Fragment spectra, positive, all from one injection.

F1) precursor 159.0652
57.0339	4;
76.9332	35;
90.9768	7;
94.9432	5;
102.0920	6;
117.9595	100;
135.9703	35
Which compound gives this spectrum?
Likely inorganic or metal-containing ion. Eluted at 408 s.

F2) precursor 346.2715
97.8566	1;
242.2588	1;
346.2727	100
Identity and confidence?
The ion is C20H37NNaO2+. Another ion of the same compound would help confirm this. Eluted at 417 s.

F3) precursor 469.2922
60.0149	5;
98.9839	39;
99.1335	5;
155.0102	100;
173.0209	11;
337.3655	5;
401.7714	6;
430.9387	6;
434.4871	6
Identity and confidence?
Tentatively the lipid LPG O-16:1 (C22H45O8P, [M+H]+). Eluted at 405 s.
Peak formulas, by exact mass: 98.9839 H4O4P+; 155.0102 C3H8O5P+; 173.0209 C3H10O6P+

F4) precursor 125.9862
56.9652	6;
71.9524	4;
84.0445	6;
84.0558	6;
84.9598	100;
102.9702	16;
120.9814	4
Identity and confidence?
Reads as calcium adduct ion (CaC3H4NO2+). Eluted at 407 s.

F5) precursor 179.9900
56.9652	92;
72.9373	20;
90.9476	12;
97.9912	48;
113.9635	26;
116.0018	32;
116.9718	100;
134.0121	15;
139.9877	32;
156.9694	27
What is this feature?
Likely inorganic or metal-containing ion. Eluted at 394 s.

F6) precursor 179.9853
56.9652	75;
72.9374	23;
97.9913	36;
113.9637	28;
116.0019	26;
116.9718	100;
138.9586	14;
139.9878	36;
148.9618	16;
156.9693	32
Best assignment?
Likely inorganic or metal-containing ion. Eluted at 416 s.

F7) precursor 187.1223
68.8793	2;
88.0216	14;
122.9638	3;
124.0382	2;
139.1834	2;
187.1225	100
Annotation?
Best ion formula, uncertain: C12H15N2+. This scan alone may not settle the call. Eluted at 396 s.

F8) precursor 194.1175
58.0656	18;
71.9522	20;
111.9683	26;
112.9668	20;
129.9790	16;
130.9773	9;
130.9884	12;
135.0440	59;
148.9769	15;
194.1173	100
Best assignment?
Likely formula C11H16NO2 ([M]+, ion C11H16NO2+). Eluted at 413 s.

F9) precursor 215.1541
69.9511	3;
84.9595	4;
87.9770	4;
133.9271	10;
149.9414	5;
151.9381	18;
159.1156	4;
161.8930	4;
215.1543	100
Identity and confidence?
Likely inorganic or metal-containing ion. Eluted at 397 s.

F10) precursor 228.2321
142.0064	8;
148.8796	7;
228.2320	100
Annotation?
The ion is C14H30NO+. This scan alone may not settle the call. Eluted at 409 s.

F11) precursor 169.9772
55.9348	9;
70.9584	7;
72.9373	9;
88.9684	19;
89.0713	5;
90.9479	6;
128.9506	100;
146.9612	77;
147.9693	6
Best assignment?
Likely inorganic or metal-containing ion. Eluted at 399 s.

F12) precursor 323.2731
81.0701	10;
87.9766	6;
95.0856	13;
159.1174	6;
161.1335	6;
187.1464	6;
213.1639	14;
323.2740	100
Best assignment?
Best ion formula, uncertain: C24H35+. Eluted at 396 s.
Peak formulas, by exact mass: 81.0701 C6H9+; 95.0856 C7H11+; 159.1174 C12H15+; 213.1639 C16H21+; 323.2740 precursor

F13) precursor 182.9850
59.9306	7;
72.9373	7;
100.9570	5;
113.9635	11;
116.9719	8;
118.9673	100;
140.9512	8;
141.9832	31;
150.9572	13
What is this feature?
Likely inorganic or metal-containing ion. Eluted at 405 s.

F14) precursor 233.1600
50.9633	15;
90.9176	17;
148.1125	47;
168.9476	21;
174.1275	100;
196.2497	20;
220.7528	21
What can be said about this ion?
Not annotated. Eluted at 401 s.

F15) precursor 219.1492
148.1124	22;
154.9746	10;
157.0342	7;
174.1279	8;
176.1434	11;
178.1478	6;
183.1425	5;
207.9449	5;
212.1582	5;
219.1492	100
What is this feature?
Best ion formula, uncertain: C13H19N2O+. Eluted at 401 s.

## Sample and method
Organism: Rattus norvegicus
Mass spectrometer: Q Exactive
Extract: 50% MeOH
Setting: site NY
Material: cecum
Method: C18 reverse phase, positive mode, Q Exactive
Title: CMI - SEED - Cecum Metabolomics
